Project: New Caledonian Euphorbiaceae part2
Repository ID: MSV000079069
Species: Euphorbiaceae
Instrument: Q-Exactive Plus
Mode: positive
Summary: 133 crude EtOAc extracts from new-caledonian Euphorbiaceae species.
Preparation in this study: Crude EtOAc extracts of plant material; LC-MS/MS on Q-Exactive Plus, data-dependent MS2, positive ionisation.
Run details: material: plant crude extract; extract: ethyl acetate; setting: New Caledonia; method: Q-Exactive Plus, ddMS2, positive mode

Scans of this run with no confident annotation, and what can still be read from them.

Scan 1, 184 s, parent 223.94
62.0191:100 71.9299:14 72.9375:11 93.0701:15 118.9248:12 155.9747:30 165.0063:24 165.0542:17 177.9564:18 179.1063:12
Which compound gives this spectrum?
No formula scored well. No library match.

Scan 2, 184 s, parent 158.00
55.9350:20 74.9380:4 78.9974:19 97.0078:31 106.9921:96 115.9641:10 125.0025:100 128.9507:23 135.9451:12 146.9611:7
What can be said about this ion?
Likely inorganic or metal-containing ion. Estimated probability 0.80.

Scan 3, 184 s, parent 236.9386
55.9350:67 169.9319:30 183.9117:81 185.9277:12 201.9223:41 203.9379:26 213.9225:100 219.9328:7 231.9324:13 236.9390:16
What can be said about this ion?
Likely inorganic or metal-containing ion. Estimated probability 0.80.

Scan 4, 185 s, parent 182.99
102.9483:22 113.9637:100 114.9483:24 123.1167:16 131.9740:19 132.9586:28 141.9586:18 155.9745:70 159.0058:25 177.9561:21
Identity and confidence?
Likely inorganic or metal-containing ion. Estimated probability 0.80.

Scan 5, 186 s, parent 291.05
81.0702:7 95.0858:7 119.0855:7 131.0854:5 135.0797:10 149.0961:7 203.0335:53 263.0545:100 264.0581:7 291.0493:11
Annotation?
Low-mass fragments fit 81.0702 C6H9+. No formula scored well. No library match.

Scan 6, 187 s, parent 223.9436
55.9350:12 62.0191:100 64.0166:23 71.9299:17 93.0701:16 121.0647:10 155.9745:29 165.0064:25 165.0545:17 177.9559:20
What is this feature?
Likely inorganic or metal-containing ion. A better scan would help confirm this. Estimated probability 0.78.

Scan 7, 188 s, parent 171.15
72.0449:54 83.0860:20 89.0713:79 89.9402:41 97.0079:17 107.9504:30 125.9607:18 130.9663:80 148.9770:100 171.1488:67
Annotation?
Low-mass fragments fit 89.0713 C3H9N2O+, 83.0860 C6H11+, 72.0449 C3H6NO+. No formula scored well. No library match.

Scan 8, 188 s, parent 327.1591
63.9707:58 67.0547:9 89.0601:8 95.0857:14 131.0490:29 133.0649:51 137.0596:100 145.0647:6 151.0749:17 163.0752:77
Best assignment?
Low-mass fragments fit 145.0647 C10H9O+, 131.0490 C9H7O+, 95.0857 C7H11+, 89.0601 C4H9O2+, 67.0547 C5H7+. No formula scored well. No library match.

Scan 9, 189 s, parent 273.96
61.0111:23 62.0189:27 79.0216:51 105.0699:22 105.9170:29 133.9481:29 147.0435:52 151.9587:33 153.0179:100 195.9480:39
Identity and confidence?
Likely inorganic or metal-containing ion. A better scan would help confirm this. Estimated probability 0.78.

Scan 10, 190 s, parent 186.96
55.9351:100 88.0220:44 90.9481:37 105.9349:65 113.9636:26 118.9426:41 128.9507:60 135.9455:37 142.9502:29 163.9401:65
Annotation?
Likely inorganic or metal-containing ion. Estimated probability 0.80.

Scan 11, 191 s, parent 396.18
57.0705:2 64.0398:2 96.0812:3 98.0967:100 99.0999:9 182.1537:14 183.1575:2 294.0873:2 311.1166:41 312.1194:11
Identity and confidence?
Low-mass fragments fit 98.0967 C6H12N+. No formula scored well. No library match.

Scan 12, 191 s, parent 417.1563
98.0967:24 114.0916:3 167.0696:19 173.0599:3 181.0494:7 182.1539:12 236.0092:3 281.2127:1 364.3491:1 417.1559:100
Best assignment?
Low-mass fragments fit 114.0916 C6H12NO+, 98.0967 C6H12N+. No formula scored well. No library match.

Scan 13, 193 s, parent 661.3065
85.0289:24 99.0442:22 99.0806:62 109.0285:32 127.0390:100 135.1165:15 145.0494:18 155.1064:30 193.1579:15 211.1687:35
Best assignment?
Low-mass fragments fit 127.0390 C6H7O3+, 109.0285 C6H5O2+, 99.0806 C6H11O+, 99.0442 C5H7O2+, 85.0289 C4H5O2+. No formula scored well. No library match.

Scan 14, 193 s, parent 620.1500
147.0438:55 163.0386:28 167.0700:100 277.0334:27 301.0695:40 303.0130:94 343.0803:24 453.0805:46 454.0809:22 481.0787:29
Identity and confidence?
C32H27O13+; most likely C32H26O13 as [M+H]+. No structure assigned. The selected precursor is its M+1 isotope peak. Estimated probability 0.72.

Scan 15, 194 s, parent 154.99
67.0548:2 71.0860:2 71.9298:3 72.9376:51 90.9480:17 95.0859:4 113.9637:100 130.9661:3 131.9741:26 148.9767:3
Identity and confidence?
Likely inorganic or metal-containing ion. Estimated probability 0.80.

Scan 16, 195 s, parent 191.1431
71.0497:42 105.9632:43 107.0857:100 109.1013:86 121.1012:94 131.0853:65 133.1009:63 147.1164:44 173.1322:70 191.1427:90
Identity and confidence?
Low-mass fragments fit 131.0853 C10H11+, 121.1012 C9H13+, 109.1013 C8H13+, 107.0857 C8H11+, 71.0497 C4H7O+. No formula scored well. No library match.

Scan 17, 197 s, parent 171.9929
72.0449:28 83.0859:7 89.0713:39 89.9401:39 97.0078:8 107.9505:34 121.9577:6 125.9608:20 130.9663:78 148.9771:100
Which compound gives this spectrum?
Likely inorganic or metal-containing ion. Estimated probability 0.80.

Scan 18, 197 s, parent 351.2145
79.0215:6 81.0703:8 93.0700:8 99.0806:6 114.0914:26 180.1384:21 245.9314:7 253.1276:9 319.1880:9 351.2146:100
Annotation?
Low-mass fragments fit 114.0914 C6H12NO+, 99.0806 C6H11O+, 93.0700 C7H9+, 81.0703 C6H9+. No formula scored well. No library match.

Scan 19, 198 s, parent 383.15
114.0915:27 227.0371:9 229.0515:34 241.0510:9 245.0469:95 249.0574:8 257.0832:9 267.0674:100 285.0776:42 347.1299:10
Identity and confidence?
Low-mass fragments fit 114.0915 C6H12NO+. No formula scored well. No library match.

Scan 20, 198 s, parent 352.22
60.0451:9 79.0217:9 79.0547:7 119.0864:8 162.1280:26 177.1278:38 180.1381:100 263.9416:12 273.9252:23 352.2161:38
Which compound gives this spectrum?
Ion formula probably C20H31O5+. The selected precursor is its M+1 isotope peak.

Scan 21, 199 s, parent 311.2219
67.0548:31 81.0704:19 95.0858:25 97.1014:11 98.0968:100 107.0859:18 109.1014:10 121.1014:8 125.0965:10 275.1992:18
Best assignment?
Low-mass fragments fit 125.0965 C8H13O+, 121.1014 C9H13+, 109.1014 C8H13+, 107.0859 C8H11+, 98.0968 C6H12N+, 97.1014 C7H13+, 95.0858 C7H11+, 81.0704 C6H9+, 67.0548 C5H7+. No formula scored well. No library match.

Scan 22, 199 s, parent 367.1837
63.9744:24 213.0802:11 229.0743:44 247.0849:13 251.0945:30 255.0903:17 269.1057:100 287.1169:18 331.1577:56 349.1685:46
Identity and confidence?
No formula scored well. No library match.

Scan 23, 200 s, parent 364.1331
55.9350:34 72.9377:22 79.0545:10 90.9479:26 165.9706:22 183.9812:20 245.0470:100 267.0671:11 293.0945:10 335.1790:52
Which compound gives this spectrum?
Low-mass fragments fit 79.0545 C6H7+. No formula scored well. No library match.

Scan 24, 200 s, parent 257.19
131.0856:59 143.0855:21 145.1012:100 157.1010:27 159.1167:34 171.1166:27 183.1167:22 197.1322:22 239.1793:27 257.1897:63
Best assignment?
Low-mass fragments fit 171.1166 C13H15+, 159.1167 C12H15+, 157.1010 C12H13+, 145.1012 C11H13+, 143.0855 C11H11+, 131.0856 C10H11+. No formula scored well. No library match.

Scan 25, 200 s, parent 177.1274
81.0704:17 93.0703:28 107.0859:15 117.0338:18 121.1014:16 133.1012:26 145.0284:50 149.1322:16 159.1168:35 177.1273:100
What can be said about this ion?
Low-mass fragments fit 159.1168 C12H15+, 149.1322 C11H17+, 133.1012 C10H13+, 121.1014 C9H13+, 107.0859 C8H11+, 93.0703 C7H9+, 81.0704 C6H9+. No formula scored well. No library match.

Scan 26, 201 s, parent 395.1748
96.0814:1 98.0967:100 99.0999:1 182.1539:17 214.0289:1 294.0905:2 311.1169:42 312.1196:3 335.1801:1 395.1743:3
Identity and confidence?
Low-mass fragments fit 98.0967 C6H12N+. No formula scored well. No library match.

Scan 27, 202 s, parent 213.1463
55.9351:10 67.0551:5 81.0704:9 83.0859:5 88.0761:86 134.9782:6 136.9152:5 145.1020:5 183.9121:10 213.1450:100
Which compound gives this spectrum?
No formula scored well. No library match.

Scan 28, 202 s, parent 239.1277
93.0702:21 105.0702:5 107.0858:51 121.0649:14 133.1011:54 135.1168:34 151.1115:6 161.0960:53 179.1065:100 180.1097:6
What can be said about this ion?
Low-mass fragments fit 161.0960 C11H13O+, 135.1168 C10H15+, 133.1011 C10H13+, 121.0649 C8H9O+, 107.0858 C8H11+, 105.0702 C8H9+, 93.0702 C7H9+. No formula scored well. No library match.

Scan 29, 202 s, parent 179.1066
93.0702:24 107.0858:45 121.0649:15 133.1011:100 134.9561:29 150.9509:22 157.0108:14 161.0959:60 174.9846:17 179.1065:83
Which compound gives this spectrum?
Low-mass fragments fit 161.0959 C11H13O+, 133.1011 C10H13+, 121.0649 C8H9O+, 107.0858 C8H11+, 93.0702 C7H9+. No formula scored well. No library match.

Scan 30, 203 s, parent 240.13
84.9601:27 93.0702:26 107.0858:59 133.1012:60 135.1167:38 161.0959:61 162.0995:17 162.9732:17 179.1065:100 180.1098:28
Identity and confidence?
No formula scored well. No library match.

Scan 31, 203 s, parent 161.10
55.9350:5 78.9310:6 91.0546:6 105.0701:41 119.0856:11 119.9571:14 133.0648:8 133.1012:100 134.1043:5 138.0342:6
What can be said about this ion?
No formula scored well. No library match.

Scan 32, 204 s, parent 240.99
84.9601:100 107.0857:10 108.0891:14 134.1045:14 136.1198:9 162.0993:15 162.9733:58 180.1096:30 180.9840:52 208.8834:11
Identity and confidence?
Likely inorganic or metal-containing ion. Estimated probability 0.80.

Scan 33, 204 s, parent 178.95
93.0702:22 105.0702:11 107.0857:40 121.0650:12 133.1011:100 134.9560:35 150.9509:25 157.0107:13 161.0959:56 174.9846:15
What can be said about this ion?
No formula scored well. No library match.

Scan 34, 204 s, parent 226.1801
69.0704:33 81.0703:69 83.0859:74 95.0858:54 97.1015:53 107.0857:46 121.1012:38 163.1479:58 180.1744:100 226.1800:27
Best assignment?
Low-mass fragments fit 121.1012 C9H13+, 107.0857 C8H11+, 97.1015 C7H13+, 95.0858 C7H11+, 83.0859 C6H11+, 81.0703 C6H9+, 69.0704 C5H9+. No formula scored well. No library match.
